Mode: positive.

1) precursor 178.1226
178.1226   999 "C11H16NO+ (precursor)", 119.0491   482 "C8H7O+ (*CC(=O)c1ccccc1)", 58.0656   200 "C3H8N+ dimethyliminium", 91.0542   114 "C7H7+ (loss of C4H9NO)", 128.9507   51, 120.0524   46, 84.0809   30 "C5H10N+ (loss of C6H6O)", 146.9613   29, 97.0647   23 "C6H9O+ (loss of C5H7N)", 70.0654   20 "C4H8N+ (loss of C7H8O)",
135.9455   20, 59.0734   17, 133.0646   17, 133.1012   16, 138.0545   16, 141.0911   15, 55.9350   15, 56.9652   14, 88.9686   14, 153.9558   13,
172.9520   12, 105.0698   10, 88.0216   9, 125.9611   9, 59.0690   8, 86.0966   8, 160.0394   8, 147.0437   8
Assignment: [M]+ of C11H16NO, probably trimethyl(phenacyl)azanium, C[N+](C)(C)CC(=O)c1ccccc1. Confidence 0.74. RT 0.8 min.
Candidates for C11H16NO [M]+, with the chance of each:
  trimethyl(phenacyl)azanium, C[N+](C)(C)CC(=O)c1ccccc1 (74%)
  something else (26%)

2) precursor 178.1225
178.1225   999 "C11H16NO+ (precursor)", 119.0491   478 "C8H7O+ (loss of C3H9N)", 58.0656   209 "C3H8N+ (loss of C8H8O)", 91.0542   119 "C7H7+ (loss of C4H9NO)", 128.9507   70, 146.9611   50, 120.0525   43, 155.9746   25, 135.9452   24, 55.9348   21,
153.9559   21, 59.0734   19, 88.9683   16, 172.9529   9, 107.9503   9, 125.9608   9, 158.9613   8, 92.0575   6, 90.9476   6, 59.0689   6,
102.9480   6, 72.9375   5, 132.9586   5
Assignment: Tentatively trimethyl(phenacyl)azanium, C[N+](C)(C)CC(=O)c1ccccc1 or a related isomer (C11H16NO, [M]+). Confidence 0.51. RT 0.1 min.
Candidates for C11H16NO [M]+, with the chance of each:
  trimethyl(phenacyl)azanium, C[N+](C)(C)CC(=O)c1ccccc1 (44%)
  something else (56%)

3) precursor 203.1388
158.1277   999, 84.0808   763 "C5H10N+ (loss of C4H9NO3)", 134.0810   625 "C5H12NO3+ (loss of C4H7N)", 70.0654   611 "C4H8N+ (loss of C5H11NO3)", 138.0548   517, 100.0756   476 "C5H10NO+ (loss of C4H9NO2)", 86.0965   438 "C5H12N+ (loss of C4H7NO3)", 87.0441   412 "C4H7O2+ (loss of C5H12N2O)", 203.1378   405 "C9H19N2O3+ (precursor)", 140.1068   390 "C8H14NO+ (loss of CH5NO2)",
126.0549   387 "C6H8NO2+ (loss of C3H11NO)", 130.0863   349 "C6H12NO2+ (loss of C3H7NO)", 71.0494   347 "C4H7O+ (loss of C5H12N2O2)", 144.0654   326 "C6H10NO3+ (loss of C3H9N)", 71.0606   266 "C3H7N2+ (loss of C6H12O3)", 158.1165   255 "C8H16NO2+ (loss of CH3NO)", 84.0444   242 "C4H6NO+ (loss of C5H13NO2)", 186.0759   236, 114.0659   230, 142.0862   222 "C7H12NO2+ (loss of C2H7NO)",
129.1021   210 "C6H13N2O+ (loss of C3H6O2)", 158.0270   206, 112.0866   198, 186.1121   191 "C9H16NO3+ (loss of NH3)", 72.0810   190 "C4H10N+ (loss of C5H9NO3)", 158.0813   181 "C7H12NO3+ (loss of C2H7N)", 128.1068   179 "C7H14NO+ (loss of C2H5NO2)", 57.0452   175 "C2H5N2+ (loss of C7H14O3)"
Assignment: Best ion formula, uncertain: C9H19N2O3+. Confidence 0.70. RT 0.4 min.

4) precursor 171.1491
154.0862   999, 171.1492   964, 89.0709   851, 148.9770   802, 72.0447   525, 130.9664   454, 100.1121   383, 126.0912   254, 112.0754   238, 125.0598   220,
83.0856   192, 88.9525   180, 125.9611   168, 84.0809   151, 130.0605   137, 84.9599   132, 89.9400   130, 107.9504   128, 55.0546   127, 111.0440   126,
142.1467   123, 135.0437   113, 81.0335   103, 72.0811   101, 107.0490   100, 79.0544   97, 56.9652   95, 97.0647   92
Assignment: Ion formula C9H19N2O+; adduct and structure open. A better scan would help confirm this. RT 1.1 min.

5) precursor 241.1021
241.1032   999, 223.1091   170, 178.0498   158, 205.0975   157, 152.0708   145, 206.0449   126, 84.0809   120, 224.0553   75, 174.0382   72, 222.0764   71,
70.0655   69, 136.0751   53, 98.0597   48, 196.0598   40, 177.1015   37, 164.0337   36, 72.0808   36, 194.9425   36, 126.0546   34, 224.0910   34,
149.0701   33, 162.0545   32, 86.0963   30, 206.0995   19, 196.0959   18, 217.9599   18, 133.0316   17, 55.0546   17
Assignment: Low-mass fragments fit 152.0708 C8H10NO2+, 86.0963 C5H12N+, 84.0809 C5H10N+, 72.0808 C4H10N+, 70.0655 C4H8N+, 55.0546 C4H7+. Possible markers: 86.0963 (leucine or isoleucine immonium), 84.0809 (lysine or pipecolate immonium), 70.0655 (proline immonium). No formula scored well. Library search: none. RT 1.0 min.

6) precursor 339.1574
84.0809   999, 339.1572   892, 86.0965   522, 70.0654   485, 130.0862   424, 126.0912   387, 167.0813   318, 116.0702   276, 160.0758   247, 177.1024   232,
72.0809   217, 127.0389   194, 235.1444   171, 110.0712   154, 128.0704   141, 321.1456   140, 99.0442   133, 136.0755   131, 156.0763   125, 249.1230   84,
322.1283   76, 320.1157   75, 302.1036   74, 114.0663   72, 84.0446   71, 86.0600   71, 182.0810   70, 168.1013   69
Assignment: Low-mass fragments fit 156.0763 C6H10N3O2+, 116.0702 C5H10NO2+, 99.0442 C5H7O2+, 86.0965 C5H12N+, 86.0600 C4H8NO+, 84.0809 C5H10N+, 84.0446 C4H6NO+, 72.0809 C4H10N+, 70.0654 C4H8N+. Possible markers: 86.0965 (leucine or isoleucine immonium), 84.0809 (lysine or pipecolate immonium), 70.0654 (proline immonium). Candidate ion formulas, none certain: C16H24ClN4O2+ 0.33. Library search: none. RT 0.8 min.

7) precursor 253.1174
253.1177   999 "C12H17N2O4+ (precursor)", 84.0809   375 "C5H10N+ (loss of C7H7NO4)", 195.1125   265 "C10H15N2O2+ (loss of C2H2O2)", 237.1593   248, 207.1127   235 "C11H15N2O2+ (loss of CH2O2)", 70.0654   216 "C4H8N+ (loss of C8H9NO4)", 104.1070   170, 208.0961   157 "C11H14NO3+ (loss of CH3NO)", 167.0812   148 "C8H11N2O2+ (loss of C4H6O2)", 236.0902   141 "C12H14NO4+ (loss of NH3)",
138.0186   137 "C6H4NO3+ (loss of C6H13NO)", 87.0442   130 "C4H7O2+ (loss of C8H10N2O2)", 72.0811   130 "C4H10N+ (loss of C8H7NO4)", 86.0965   125 "C5H12N+ (loss of C7H5NO4)", 67.0546   100 "C5H7+ (loss of C7H10N2O4)", 109.1014   94 "C8H13+ (loss of C4H4N2O4)", 166.0860   93 "C9H12NO2+ (loss of C3H5NO2)", 148.1114   91 "C10H14N+ (loss of C2H3NO4)", 101.0596   90 "C5H9O2+ (loss of C7H8N2O2)", 96.0444   87 "C5H6NO+ (loss of C7H11NO3)",
153.1017   86 "C8H13N2O+ (loss of C4H4O3)", 55.0547   83 "C4H7+ (loss of C8H10N2O4)", 130.0869   80 "C6H12NO2+ (loss of C6H5NO2)", 162.0913   78 "C10H12NO+ (loss of C2H5NO3)", 235.1053   72, 190.0858   71 "C11H12NO2+ (loss of CH5NO2)", 136.0754   66 "C8H10NO+ (loss of C4H7NO3)", 71.0494   63 "C4H7O+ (loss of C8H10N2O3)"
Assignment: Best ion formula, uncertain: C12H17N2O4+. Confidence 0.74. RT 0.7 min.

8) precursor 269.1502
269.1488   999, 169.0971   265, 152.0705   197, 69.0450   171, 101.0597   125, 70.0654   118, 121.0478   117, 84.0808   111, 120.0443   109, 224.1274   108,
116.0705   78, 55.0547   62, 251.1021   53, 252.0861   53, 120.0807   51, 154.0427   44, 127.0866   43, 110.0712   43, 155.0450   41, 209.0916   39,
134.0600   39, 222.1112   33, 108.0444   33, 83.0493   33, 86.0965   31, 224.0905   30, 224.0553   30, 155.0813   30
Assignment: Candidate ion formulas, none certain: C13H21N2O4+ 0.66. If right, neutral C13H20N2O4, [M+H]+. Assuming C13H21N2O4+: fragment formulas: 224.1274 C12H18NO3+, 224.0905 C11H14NO4+, 222.1112 C12H16NO3+, 209.0916 C10H13N2O3+, 169.0971 C8H13N2O2+, 155.0813 C7H11N2O2+, 155.0450 C6H7N2O3+, 152.0705 C8H10NO2+, 134.0600 C8H8NO+, 127.0866 C6H11N2O+, 120.0807 C8H10N+, 120.0443 C7H6NO+, 116.0705 C5H10NO2+, 108.0444 C6H6NO+, 101.0597 C5H9O2+, 86.0965 C5H12N+, 84.0808 C5H10N+, 83.0493 C5H7O+, 70.0654 C4H8N+, 69.0450 C3H5N2+, 55.0547 C4H7+. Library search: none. RT 0.5 min.

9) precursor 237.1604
192.0654   999, 237.1597   956 "C13H21N2O2+ (precursor)", 166.0863   740 "C9H12NO2+ (loss of C4H9N)", 120.0808   592 "C8H10N+ (loss of C5H11NO2)", 142.0499   217, 137.1073   183 "C8H13N2+ (loss of C5H8O2)", 221.1286   132 "C12H17N2O2+ (loss of CH4)", 114.0550   103 "C5H8NO2+ (loss of C8H13N)", 84.0808   93 "C5H10N+ (loss of C8H11NO2)", 167.0901   69,
164.0703   63 "C9H10NO2+ (loss of C4H11N)", 72.0810   61 "C4H10N+ (loss of C9H11NO2)", 82.0652   60 "C5H8N+ (loss of C8H13NO2)", 192.1014   60 "C11H14NO2+ (loss of C2H7N)", 148.0757   60 "C9H10NO+ (loss of C4H11NO)", 101.0598   55 "C5H9O2+ (loss of C8H12N2)", 121.0842   51, 146.0601   50, 147.0677   50, 149.0597   50 "C9H9O2+ (loss of C4H12N2)",
191.1177   48 "C11H15N2O+ (loss of C2H6O)", 213.9229   45, 86.0966   43 "C5H12N+ (loss of C8H9NO2)", 114.0915   43 "C6H12NO+ (loss of C7H9NO)", 55.0547   40 "C4H7+ (loss of C9H14N2O2)", 84.0445   35, 70.0655   30, 132.0808   26
Assignment: Best ion formula, uncertain: C13H21N2O2+. Confidence 0.65. RT 1.0 min.

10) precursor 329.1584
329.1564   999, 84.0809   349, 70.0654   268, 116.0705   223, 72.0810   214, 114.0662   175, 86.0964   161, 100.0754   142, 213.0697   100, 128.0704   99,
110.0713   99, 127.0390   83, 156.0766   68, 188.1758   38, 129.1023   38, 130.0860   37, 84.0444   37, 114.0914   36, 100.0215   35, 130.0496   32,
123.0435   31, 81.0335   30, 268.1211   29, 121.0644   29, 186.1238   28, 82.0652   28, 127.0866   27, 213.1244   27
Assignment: Low-mass fragments fit 130.0496 C5H8NO3+, 116.0705 C5H10NO2+, 86.0964 C5H12N+, 84.0809 C5H10N+, 84.0444 C4H6NO+, 82.0652 C5H8N+, 72.0810 C4H10N+, 70.0654 C4H8N+. Possible markers: 86.0964 (leucine or isoleucine immonium), 84.0809 (lysine or pipecolate immonium), 70.0654 (proline immonium). No formula scored well. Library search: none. RT 0.8 min.

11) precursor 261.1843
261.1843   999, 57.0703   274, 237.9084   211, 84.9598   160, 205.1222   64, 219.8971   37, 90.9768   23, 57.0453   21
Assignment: Best ion formula, uncertain: C17H25O2+. A better scan would help confirm this. RT 0.1 min.

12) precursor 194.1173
194.1174   999 "C11H16NO2+ (precursor)", 135.0439   525 "C8H7O2+ (loss of C3H9N)", 58.0656   163 "C3H8N+ (loss of C8H8O2)", 177.0545   52, 81.0337   44 "C5H5O+ (loss of C6H11NO)", 109.0283   42 "C6H5O2+ (loss of C5H11N)", 170.9733   38, 136.0471   37, 107.0489   30 "C7H7O+ (loss of C4H9NO)", 145.0282   28,
141.9703   24, 89.0596   22, 142.9776   21, 149.0595   19, 59.0734   9, 60.0811   8, 138.0658   8, 188.9250   7, 98.0597   7, 109.9582   6,
107.9596   6
Assignment: Tentatively (4-carboxyphenyl)methyl-trimethylazanium, C[N+](C)(C)Cc1ccc(C(=O)O)cc1 (C11H16NO2, [M]+). Confidence 0.54. RT 0.2 min.
Candidates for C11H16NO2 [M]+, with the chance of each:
  (4-carboxyphenyl)methyl-trimethylazanium, C[N+](C)(C)Cc1ccc(C(=O)O)cc1 (54%)
  (3-carboxyphenyl)methyl-trimethylazanium, C[N+](C)(C)Cc1cccc(C(=O)O)c1 (6%)
  something else (40%)

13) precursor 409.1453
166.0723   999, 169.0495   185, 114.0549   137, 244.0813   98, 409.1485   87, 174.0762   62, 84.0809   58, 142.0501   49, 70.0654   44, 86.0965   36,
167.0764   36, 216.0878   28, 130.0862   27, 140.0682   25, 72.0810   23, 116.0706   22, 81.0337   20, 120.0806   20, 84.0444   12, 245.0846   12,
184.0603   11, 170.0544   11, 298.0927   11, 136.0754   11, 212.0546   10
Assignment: Low-mass fragments fit 114.0549 C5H8NO2+, 84.0809 C5H10N+. No formula scored well. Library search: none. RT 0.8 min.

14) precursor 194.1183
194.1175   999 "C11H16NO2+ (precursor)", 135.0439   381 "C8H7O2+ (loss of C3H9N)", 94.0651   282 "C6H8N+ (loss of C5H8O2)", 80.0496   262 "C5H6N+ (loss of C6H10O2)", 165.0647   174, 166.0724   160, 84.0809   158 "C5H10N+ (loss of C6H6O2)", 178.0497   154, 58.0656   127 "C3H8N+ (loss of C8H8O2)", 101.0597   122 "C5H9O2+ (loss of C6H7N)",
124.0755   94 "C7H10NO+ (loss of C4H6O)", 136.0389   86 "C7H6NO2+ (loss of C4H10)", 177.1021   82, 86.0965   72 "C5H12N+ (loss of C6H4O2)", 70.0654   68 "C4H8N+ (loss of C7H8O2)", 55.0547   63 "C4H7+ (loss of C7H9NO2)", 106.0651   60 "C7H8N+ (loss of C4H8O2)", 72.0446   58 "C3H6NO+ (loss of C8H10O)", 125.0707   57, 150.0549   57 "C8H8NO2+ (loss of C3H8)",
153.0545   55, 177.0536   54, 135.0915   54, 81.0336   49 "C5H5O+ (loss of C6H11NO)", 149.0594   46 "C9H9O2+ (loss of C2H7N)", 122.0599   44 "C7H8NO+ (loss of C4H8O)", 107.0491   42 "C7H7O+ (loss of C4H9NO)", 148.0754   41 "C9H10NO+ (loss of C2H6O)"
Assignment: Best ion formula, uncertain: C11H16NO2+. Confidence 0.66. RT 0.5 min.

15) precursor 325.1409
325.1393   999 "C15H21N2O6+ (precursor)", 84.0809   708 "C5H10N+", 70.0654   401 "C4H8N+", 307.1281   360 "C15H19N2O5+ (loss of H2O)", 130.0862   264 "C6H12NO2+ (loss of C9H9NO4)", 110.0713   202, 72.0811   195 "C4H10N+", 116.0706   194 "C5H10NO2+", 86.0965   168 "C5H12N+", 195.1124   156 "C10H15N2O2+ (loss of C5H6O4)",
280.1628   148, 156.0771   139, 111.0438   138 "C6H7O2+", 213.1238   121 "C10H17N2O3+ (loss of C5H4O3)", 308.1165   118, 136.0756   116 "C8H10NO+ (loss of C7H11NO5)", 209.1288   113 "C11H17N2O2+ (loss of C4H4O4)", 102.0913   111 "C5H12NO+", 148.1121   111 "C10H14N+ (loss of C5H7NO6)", 211.1071   109 "C10H15N2O3+ (loss of C5H6O3)",
60.0561   105, 128.0705   103 "C6H10NO2+ (loss of C9H11NO4)", 127.0388   99 "C6H7O3+ (loss of C9H14N2O3)", 84.0446   97 "C4H6NO+", 126.0913   97 "C7H12NO+ (loss of C8H9NO5)", 281.1862   93, 180.0650   93 "C9H10NO3+ (loss of C6H11NO3)", 114.0662   91
Assignment: Best ion formula, uncertain: C15H21N2O6+. A better scan would help confirm this. Confidence 0.76. RT 0.6 min.

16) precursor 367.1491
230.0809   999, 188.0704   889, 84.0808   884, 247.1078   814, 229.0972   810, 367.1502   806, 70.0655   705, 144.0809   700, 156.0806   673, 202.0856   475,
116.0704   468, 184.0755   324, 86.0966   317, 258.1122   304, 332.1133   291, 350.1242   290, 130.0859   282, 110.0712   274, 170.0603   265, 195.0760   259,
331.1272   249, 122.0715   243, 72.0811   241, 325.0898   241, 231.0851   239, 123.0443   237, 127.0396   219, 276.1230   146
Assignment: Neutral losses: NH3 to 350.1242, H2O + NH3 to 332.1133, 2 H2O to 331.1272. Candidate ion formulas, none certain: C17H23N2O7+ 0.85. If right, neutral C17H22N2O7, [M+H]+. Assuming C17H23N2O7+: assigned ions: 350.1242 C17H20NO7+, 332.1133 C17H18NO6+, 331.1272 C17H19N2O5+, 276.1230 C15H18NO4+, 258.1122 C15H16NO3+, 247.1078 C13H15N2O3+, 230.0809 C13H12NO3+, 229.0972 C13H13N2O2+, 202.0856 C12H12NO2+, 195.0760 C9H11N2O3+, 188.0704 C11H10NO2+, 184.0755 C12H10NO+, 170.0603 C11H8NO+, 156.0806 C11H10N+, 144.0809 C10H10N+, 130.0859 C6H12NO2+, 127.0396 C6H7O3+, 123.0443 C7H7O2+, 116.0704 C5H10NO2+, 86.0966 C5H12N+, 84.0808 C5H10N+, 72.0811 C4H10N+, 70.0655 C4H8N+. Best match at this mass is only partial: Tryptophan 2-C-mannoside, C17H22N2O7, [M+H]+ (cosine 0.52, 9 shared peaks). RT 1.0 min.

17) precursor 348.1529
348.1524   999 "C15H23N3NaO5+ (precursor)", 251.0998   369 "C10H16N2NaO4+ (loss of C5H7NO)", 84.0809   256 "C5H10N+", 70.0654   228 "C4H8N+", 86.0965   201 "C5H12N+", 139.0842   149 "C5H12N2NaO+", 130.0864   102 "C6H12NO2+", 116.0707   92 "C5H10NO2+", 154.0481   87 "C5H9NNaO3+ (loss of C10H14N2O2)", 120.0806   56 "C8H10N+",
138.0537   54, 72.0810   49 "C4H10N+", 221.0927   48, 121.0648   47 "C8H9O+", 74.0605   38 "C3H8NO+", 149.0605   38 "C9H9O2+ (loss of C6H14N3NaO3)", 331.1305   37, 177.1018   36 "C10H13N2O+ (loss of C5H10NNaO4)", 114.0914   35 "C6H12NO+", 123.0441   34 "C7H7O2+",
127.0396   34 "C6H7O3+", 252.1028   33, 60.0451   33 "C2H6NO+", 203.0822   32, 126.0553   31 "C6H8NO2+", 159.0660   29 "C7H11O4+ (loss of C8H12N3NaO)", 201.1239   29, 84.0445   28 "C4H6NO+"
Assignment: Best ion formula, uncertain: C15H23N3NaO5+. This ion alone may not settle the call. Confidence 0.73. RT 1.2 min.

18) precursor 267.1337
206.1175   999 "C12H16NO2+ (loss of CH3NO2)", 267.1336   759 "C13H19N2O4+ (precursor)", 123.0440   692 "C7H7O2+ (loss of C6H12N2O2)", 165.0547   388 "C9H9O3+ (loss of C4H10N2O)", 107.0491   242 "C7H7O+ (loss of C6H12N2O3)", 84.0808   203 "C5H10N+ (loss of C8H9NO4)", 250.0707   177, 70.0655   157 "C4H8N+ (loss of C9H11NO4)", 208.0603   152 "C10H10NO4+ (loss of C3H9N)", 122.0712   144,
72.0811   125 "C4H10N+ (loss of C9H9NO4)", 250.1078   121 "C13H16NO4+ (loss of NH3)", 202.0501   121, 220.0605   117, 86.0965   109 "C5H12N+ (loss of C8H7NO4)", 248.0558   105, 222.1107   100, 140.0704   94 "C7H10NO2+ (loss of C6H9NO2)", 149.0596   90 "C9H9O2+ (loss of C4H10N2O2)", 167.0819   86 "C8H11N2O2+ (loss of C5H8O2)",
181.0972   80 "C9H13N2O2+ (loss of C4H6O2)", 87.0441   80 "C4H7O2+ (loss of C9H12N2O2)", 101.0597   78 "C5H9O2+ (loss of C8H10N2O2)", 120.0445   76 "C7H6NO+ (loss of C6H13NO3)", 121.0645   69 "C8H9O+ (loss of C5H10N2O3)", 55.0547   66 "C4H7+", 104.0341   65 "C3H6NO3+ (loss of C10H13NO)", 116.0707   61 "C5H10NO2+ (loss of C8H9NO2)"
Assignment: Likely formula C13H18N2O4 ([M+H]+, ion C13H19N2O4+). Confidence 0.74. RT 0.7 min.
Candidates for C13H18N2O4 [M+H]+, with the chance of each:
  2-(4-aminobutanoylamino)-3-(4-hydroxyphenyl)propanoic acid, NCCCC(=O)NC(Cc1ccc(O)cc1)C(=O)O (39%)
  CC(CC(N)=O)NC(Cc1ccc(O)cc1)C(=O)O (12%)
  something else (49%)

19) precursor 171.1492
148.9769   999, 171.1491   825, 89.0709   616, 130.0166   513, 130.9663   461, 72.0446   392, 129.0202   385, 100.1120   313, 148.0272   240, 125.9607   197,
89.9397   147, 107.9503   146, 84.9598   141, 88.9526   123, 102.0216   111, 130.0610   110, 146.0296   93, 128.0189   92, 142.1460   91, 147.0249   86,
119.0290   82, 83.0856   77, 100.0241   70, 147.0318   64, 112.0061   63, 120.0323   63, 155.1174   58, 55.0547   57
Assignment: Likely formula C9H18N2O ([M+H]+, ion C9H19N2O+). Some main peaks are unassigned, so the spectrum may be mixed. RT 0.2 min.

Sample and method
Sample origin: Mus musculus
Instrument: Q Exactive
Study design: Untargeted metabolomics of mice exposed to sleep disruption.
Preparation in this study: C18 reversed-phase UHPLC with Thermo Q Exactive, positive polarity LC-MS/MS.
Treatment: sleep disruption (group not specified)
Method: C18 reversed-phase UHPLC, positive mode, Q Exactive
Strain: C57BL/6N
Data set: ONR MouseStudy
